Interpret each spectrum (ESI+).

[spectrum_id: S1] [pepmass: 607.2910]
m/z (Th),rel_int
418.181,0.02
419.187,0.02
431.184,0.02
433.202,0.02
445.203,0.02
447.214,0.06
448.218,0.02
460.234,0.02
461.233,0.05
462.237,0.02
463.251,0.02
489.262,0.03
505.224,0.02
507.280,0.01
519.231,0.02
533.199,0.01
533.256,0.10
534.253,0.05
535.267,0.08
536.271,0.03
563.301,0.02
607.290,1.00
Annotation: C36H39N4O5+; most likely C36H38N4O5 as [M+H]+. No structure assigned. Likely class: Tetrapyrroles and derivatives. Confidence 0.77. Elutes at 10.3 min.
Annotated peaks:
  418.181 = C29H24NO2+
  461.233 = C30H29N4O+
  505.224 = C31H29N4O3+
  533.256 = C33H33N4O3+ (loss of C3H6O2)
  535.267 = C33H35N4O3+ (loss of C3H4O2)
  563.301 = C35H39N4O3+ (loss of CO2)
  607.290 = precursor

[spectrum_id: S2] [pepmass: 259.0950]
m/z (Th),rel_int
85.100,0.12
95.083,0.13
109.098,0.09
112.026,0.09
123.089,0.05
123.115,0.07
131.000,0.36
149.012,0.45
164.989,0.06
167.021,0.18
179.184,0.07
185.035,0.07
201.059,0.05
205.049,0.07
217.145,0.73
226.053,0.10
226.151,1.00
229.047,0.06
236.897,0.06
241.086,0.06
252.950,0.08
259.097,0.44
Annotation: Ion formula C15H15O4+; adduct and structure open. This scan alone may not settle the call. Much of the strong signal is not assigned to this ion. Elutes at 10.4 min.

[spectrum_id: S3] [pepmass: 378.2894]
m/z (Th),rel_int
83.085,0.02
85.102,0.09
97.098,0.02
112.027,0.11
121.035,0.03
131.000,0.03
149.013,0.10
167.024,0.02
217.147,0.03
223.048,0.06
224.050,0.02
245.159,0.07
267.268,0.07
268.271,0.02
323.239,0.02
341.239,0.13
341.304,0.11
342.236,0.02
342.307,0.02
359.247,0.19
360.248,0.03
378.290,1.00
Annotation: Fragments with one fitting formula: 85.102 C6H13+, 83.085 C6H11+. No confident formula. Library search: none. Elutes at 10.4 min.

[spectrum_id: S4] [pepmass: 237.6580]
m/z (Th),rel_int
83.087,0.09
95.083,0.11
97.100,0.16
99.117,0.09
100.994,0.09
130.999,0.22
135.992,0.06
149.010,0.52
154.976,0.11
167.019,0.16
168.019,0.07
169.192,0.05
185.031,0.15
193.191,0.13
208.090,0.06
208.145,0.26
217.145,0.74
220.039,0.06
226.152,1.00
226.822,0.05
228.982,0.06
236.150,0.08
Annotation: No confident formula. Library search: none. Elutes at 10.4 min.

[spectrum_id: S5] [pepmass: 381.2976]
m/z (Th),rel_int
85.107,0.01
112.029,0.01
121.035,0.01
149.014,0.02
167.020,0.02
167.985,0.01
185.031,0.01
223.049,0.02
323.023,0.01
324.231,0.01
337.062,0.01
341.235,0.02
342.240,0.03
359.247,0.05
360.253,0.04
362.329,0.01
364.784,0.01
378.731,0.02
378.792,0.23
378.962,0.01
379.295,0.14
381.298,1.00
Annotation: Ion formula C21H42NaO4+; adduct and structure open. This ion alone may not settle the call. Elutes at 10.4 min.

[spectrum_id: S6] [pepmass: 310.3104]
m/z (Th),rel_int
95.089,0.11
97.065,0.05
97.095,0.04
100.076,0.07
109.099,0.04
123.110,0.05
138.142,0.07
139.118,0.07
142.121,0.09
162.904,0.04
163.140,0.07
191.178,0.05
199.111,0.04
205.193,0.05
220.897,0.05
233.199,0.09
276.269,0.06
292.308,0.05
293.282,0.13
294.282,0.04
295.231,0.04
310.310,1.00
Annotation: Tentative composition C20H40NO+. Elutes at 10.5 min.

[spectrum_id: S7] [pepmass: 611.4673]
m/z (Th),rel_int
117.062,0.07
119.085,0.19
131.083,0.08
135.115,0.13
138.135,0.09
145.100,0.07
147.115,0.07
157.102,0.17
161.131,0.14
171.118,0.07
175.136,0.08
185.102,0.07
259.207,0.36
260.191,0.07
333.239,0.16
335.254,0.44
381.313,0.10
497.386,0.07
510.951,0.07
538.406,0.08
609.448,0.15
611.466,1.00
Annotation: Tentative composition C39H63O5+. Elutes at 10.5 min.

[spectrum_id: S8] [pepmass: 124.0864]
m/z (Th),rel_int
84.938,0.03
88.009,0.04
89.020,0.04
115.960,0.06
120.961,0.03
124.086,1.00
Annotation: Tentative composition C6H10N3+. Elutes at 10.5 min.

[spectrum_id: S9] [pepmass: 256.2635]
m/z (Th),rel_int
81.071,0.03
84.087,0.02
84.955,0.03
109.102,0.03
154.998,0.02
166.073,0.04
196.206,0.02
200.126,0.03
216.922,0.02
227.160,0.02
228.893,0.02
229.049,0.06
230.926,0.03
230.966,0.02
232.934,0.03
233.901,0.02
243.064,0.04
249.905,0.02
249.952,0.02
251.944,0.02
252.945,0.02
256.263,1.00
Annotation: Tentative composition C16H34NO+. Elutes at 10.5 min.

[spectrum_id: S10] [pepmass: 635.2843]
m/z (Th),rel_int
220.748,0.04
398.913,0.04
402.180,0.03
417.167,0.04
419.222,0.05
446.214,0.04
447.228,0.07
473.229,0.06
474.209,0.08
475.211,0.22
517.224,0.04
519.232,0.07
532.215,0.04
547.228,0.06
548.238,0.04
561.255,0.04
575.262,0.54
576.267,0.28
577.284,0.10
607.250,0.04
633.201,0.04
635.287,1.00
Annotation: Tentative composition C34H44NaO10+. Confidence 0.60. Elutes at 10.6 min.
Annotated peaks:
  447.228 = C32H31O2+
  473.229 = C28H34NaO5+
  517.224 = C31H33O7+
  519.232 = C29H36NaO7+
  577.284 = C34H41O8+ (loss of H3NaO2)
  607.250 = C32H40NaO10+ (loss of C2H4)
  635.287 = precursor
Possible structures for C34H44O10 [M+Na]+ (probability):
  CC(=O)OCC1=C(C)CC(C(C)C2CC(OC(C)=O)C3C4CC5OC56C(OC(C)=O)C=CC(=O)C6(C)C4CCC23C)OC1=O (6%)
  CC(=O)OCC1=C(C)CC(C(C)C2CCC3C4CC5OC56C(OC(C)=O)C=CC(=O)C6(C)C4CC(OC(C)=O)C23C)OC1=O (4%)
  CC(=O)OCC1=C(C)CC(C(C)C2CCC3C4CC5OC56C(OC(C)=O)C=CC(=O)C6(COC(C)=O)C4CCC23C)OC1=O (4%)
  something else (86%)

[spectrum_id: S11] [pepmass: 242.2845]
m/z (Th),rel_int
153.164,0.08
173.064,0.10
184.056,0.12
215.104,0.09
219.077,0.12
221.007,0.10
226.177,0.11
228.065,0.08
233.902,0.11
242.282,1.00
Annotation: Tentative composition C16H36N+. Elutes at 10.6 min.

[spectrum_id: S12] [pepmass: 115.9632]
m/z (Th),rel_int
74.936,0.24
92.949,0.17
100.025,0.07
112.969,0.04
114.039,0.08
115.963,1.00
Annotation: Reads as inorganic or metal-containing ion. This scan alone may not settle the call. Confidence 0.77. Elutes at 10.7 min.

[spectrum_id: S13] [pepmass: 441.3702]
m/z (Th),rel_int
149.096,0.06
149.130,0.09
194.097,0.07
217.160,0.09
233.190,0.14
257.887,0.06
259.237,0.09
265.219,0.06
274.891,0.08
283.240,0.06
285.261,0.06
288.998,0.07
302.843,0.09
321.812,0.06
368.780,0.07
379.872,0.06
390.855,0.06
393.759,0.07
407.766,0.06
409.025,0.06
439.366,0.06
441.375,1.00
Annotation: Tentative composition C30H49O2+. This scan alone may not settle the call. Elutes at 10.9 min.

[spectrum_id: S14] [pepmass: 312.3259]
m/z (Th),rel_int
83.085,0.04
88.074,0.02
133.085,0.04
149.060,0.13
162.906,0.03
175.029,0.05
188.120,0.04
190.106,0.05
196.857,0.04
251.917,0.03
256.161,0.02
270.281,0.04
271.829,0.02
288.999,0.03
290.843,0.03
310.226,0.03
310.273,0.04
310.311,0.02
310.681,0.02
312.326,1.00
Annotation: Tentative composition C20H42NO+. This scan alone may not settle the call. Elutes at 10.9 min.

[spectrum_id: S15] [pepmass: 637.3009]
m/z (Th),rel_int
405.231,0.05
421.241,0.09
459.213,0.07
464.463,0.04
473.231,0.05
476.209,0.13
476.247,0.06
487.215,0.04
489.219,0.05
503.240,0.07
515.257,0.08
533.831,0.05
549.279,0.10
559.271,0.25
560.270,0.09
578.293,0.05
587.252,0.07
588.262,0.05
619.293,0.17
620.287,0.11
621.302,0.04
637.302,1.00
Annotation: Tentative composition C37H41N4O6+. This scan alone may not settle the call. Confidence 0.82. Elutes at 10.9 min.
Annotated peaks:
  559.271 = C35H35N4O3+ (loss of C2H6O3)
  560.270 = C32H38N3O6+ (loss of C5H3N)
  619.293 = C37H39N4O5+ (loss of H2O)

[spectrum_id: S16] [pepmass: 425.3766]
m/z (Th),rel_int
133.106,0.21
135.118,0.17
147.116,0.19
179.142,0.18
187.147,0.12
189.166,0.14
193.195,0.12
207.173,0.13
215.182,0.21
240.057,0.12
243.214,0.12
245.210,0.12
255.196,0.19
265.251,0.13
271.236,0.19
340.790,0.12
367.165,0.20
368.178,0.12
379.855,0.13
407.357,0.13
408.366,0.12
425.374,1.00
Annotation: Ion formula C30H49O+; adduct and structure open. This scan alone may not settle the call. Much of the strong signal is not assigned to this ion. Elutes at 10.9 min.

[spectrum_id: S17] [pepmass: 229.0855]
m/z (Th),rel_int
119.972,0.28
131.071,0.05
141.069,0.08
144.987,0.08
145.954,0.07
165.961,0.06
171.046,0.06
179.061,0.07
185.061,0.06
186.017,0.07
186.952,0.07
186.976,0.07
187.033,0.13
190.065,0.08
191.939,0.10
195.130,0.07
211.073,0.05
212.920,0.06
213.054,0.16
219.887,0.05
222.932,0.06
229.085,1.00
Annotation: Ion formula C14H13O3+; adduct and structure open. This scan alone may not settle the call. Elutes at 11.0 min.

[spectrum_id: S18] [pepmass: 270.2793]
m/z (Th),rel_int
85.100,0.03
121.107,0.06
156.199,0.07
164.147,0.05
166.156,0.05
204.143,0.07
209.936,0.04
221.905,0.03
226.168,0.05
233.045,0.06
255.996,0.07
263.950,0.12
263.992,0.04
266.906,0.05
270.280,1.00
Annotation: Tentative composition C17H36NO+. This scan alone may not settle the call. Elutes at 11.0 min.

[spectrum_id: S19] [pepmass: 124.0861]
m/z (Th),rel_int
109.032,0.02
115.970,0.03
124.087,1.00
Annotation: Tentative composition C6H10N3+. This scan alone may not settle the call. Elutes at 11.1 min.

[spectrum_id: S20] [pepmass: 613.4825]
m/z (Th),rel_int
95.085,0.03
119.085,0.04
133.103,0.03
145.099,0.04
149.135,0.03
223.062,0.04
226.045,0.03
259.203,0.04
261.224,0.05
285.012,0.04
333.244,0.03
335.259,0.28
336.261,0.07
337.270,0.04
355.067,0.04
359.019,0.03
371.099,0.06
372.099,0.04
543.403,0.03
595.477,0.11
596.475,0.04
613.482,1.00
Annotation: C39H65O5+; most likely C39H64O5 as [M+H]+. No structure assigned. Elutes at 11.2 min.

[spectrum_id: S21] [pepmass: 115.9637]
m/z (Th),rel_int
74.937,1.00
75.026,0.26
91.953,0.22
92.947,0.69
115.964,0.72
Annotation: Reads as inorganic or metal-containing ion. This scan alone may not settle the call. Confidence 0.77. Elutes at 11.2 min.

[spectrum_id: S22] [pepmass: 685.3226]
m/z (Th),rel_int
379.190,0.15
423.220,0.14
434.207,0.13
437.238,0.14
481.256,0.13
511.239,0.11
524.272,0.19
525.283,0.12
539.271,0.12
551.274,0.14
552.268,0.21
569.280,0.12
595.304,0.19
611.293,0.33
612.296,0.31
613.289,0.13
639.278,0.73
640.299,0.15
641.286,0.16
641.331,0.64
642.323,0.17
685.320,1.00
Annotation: Neutral losses: CO2 to 641.331, CH3NO to 640.299, C2H6O to 639.278. No confident formula. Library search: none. Elutes at 11.2 min.

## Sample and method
Organism or sample type: Citrus sinensis
Instrument: maXis 4G
Preparation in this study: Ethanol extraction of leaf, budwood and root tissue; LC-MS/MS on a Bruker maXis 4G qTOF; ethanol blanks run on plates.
Run details: extract: ethanol; strain: Hamlin scion; material: Leaf
Study: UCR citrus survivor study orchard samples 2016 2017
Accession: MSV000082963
